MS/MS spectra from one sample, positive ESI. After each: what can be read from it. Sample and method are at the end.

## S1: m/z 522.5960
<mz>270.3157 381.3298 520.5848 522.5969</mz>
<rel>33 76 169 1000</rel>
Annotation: C36H76N+; most likely C36H75N as [M+H]+. No structure assigned. Retention 9.9 min.

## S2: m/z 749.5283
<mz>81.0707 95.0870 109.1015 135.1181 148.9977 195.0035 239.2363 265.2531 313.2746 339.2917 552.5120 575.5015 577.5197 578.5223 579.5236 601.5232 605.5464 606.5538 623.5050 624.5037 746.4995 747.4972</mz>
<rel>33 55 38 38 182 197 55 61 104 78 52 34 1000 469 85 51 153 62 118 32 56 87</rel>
<ion>"" "" "" "" "" "" "C16H31O+" "C18H33O+" "C19H37O3+" "" "" "" "C37H69O4+" "" "" "" "C39H73O4+" "" "C34H72O7P+" "" "" ""</ion>
Annotation: C40H78O10P+; most likely C40H77O10P as [M+H]+. No structure assigned. This scan alone may not settle the call. Confidence 0.75. Retention 10.5 min.

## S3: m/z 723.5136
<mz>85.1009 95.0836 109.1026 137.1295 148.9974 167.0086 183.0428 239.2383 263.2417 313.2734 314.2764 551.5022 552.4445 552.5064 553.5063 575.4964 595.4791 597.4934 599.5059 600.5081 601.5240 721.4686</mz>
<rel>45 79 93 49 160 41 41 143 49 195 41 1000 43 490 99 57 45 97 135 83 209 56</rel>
<ion>"C6H13+" "" "" "" "" "" "C5H12O5P+" "C16H31O+" "" "C19H37O3+" "" "C35H67O4+" "" "" "" "" "" "" "" "" "" ""</ion>
Annotation: Best ion formula, uncertain: C38H76O10P+. Retention 9.0 min.

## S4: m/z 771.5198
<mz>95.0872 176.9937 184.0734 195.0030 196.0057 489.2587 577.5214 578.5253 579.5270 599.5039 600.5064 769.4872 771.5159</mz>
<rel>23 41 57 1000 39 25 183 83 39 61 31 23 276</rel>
<ion>"" "" "" "C3H9NaO6P+" "" "" "C37H69O4+" "" "" "" "" "" "C40H77NaO10P+ (precursor)"</ion>
Annotation: C40H77NaO10P+; most likely C40H77O10P as [M+Na]+. No structure assigned. Likely class: Glycerophospholipids. Confidence 0.89. Retention 8.7 min.

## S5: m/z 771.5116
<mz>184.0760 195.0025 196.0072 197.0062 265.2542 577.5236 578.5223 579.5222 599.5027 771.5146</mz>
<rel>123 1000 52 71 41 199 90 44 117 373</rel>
<ion>"" "C3H9NaO6P+" "" "" "C18H33O+" "" "" "" "" "C40H77NaO10P+ (precursor)"</ion>
Annotation: C40H77NaO10P+; most likely C40H77O10P as [M+Na]+. No structure assigned. Confidence 0.88. Retention 8.1 min.

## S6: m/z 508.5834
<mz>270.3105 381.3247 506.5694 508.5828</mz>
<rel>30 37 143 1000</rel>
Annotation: Best ion formula, uncertain: C35H74N+. This scan alone may not settle the call. Retention 10.0 min.

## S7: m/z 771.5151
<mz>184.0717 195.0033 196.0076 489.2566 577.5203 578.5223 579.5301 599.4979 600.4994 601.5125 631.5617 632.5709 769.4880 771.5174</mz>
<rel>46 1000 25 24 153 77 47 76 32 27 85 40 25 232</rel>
<ion>"" "C3H9NaO6P+" "" "" "" "" "" "" "" "" "C39H76NaO4+" "" "" "C40H77NaO10P+ (precursor)"</ion>
Annotation: C40H77NaO10P+; most likely C40H77O10P as [M+Na]+. No structure assigned. Likely class: Glycerophospholipids. Confidence 0.87. Retention 10.7 min.

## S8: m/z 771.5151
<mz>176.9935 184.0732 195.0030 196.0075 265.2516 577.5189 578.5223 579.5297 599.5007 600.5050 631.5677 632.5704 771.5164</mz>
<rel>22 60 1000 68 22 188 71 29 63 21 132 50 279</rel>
<ion>"" "" "C3H9NaO6P+" "" "" "" "" "" "" "" "C39H76NaO4+" "" "C40H77NaO10P+ (precursor)"</ion>
Annotation: C40H77NaO10P+; most likely C40H77O10P as [M+Na]+. No structure assigned. Likely class: Glycerophospholipids. Confidence 0.87. Retention 10.2 min.

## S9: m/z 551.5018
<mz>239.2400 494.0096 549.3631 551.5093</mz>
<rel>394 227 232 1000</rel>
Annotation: Best ion formula, uncertain: C35H67O4+. Retention 9.3 min.

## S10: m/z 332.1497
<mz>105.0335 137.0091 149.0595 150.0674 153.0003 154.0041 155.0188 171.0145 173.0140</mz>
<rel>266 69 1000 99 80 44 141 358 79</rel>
<ion>"C7H5O+" "" "C9H9O2+" "" "" "" "" "" ""</ion>
Annotation: Likely Diethylene glycol dibenzoate, O=C(OCCOCCOC(=O)c1ccccc1)c1ccccc1 or a close isomer (C18H18O5, [M+NH4]+). Likely class: Benzene and substituted derivatives. Confidence 0.85. Retention 4.8 min.
Chance of each structure for C18H18O5 [M+NH4]+: Diethylene glycol dibenzoate, O=C(OCCOCCOC(=O)c1ccccc1)c1ccccc1: 0.46; none of these: 0.54

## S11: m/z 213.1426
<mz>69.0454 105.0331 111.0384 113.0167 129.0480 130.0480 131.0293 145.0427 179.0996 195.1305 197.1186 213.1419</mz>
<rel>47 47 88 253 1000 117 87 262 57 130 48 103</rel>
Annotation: Candidate ion formulas, none certain: C11H21N2S+ 0.39. Retention 4.3 min.

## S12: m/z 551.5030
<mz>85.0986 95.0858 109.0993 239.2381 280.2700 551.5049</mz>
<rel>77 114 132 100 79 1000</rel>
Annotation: The ion is C35H67O4+. Retention 10.4 min.

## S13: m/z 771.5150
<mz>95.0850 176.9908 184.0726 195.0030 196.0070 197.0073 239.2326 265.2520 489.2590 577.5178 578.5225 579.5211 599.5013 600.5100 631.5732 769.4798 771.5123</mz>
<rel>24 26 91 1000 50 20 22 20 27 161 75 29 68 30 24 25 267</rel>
<ion>"" "" "" "C3H9NaO6P+" "" "" "" "" "" "" "" "" "" "" "" "" "C40H77NaO10P+ (precursor)"</ion>
Annotation: C40H77NaO10P+; most likely C40H77O10P as [M+Na]+. No structure assigned. Likely class: Glycerophospholipids. Confidence 0.87. Retention 9.2 min.

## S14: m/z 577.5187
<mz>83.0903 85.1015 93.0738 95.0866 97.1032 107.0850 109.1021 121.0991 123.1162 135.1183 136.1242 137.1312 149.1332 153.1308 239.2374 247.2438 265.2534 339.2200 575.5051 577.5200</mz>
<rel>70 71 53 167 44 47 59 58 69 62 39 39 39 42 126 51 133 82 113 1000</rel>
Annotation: Low-mass fragments fit 149.1332 C11H17+, 123.1162 C9H15+, 109.1021 C8H13+, 107.0850 C8H11+, 85.1015 C6H13+. Retention 8.7 min.

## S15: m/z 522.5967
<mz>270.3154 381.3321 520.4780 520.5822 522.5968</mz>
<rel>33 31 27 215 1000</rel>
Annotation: C36H76N+; most likely C36H75N as [M+H]+. No structure assigned. Retention 11.0 min.

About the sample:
Mass spectrometer: maXis
Run type: blank
Method: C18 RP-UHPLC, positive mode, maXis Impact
Dataset: GFOP - Food - Plate12 fruit vegetable
Keywords: Global FoodOmics, food, fruit, vegetable, GFOP, metabolome
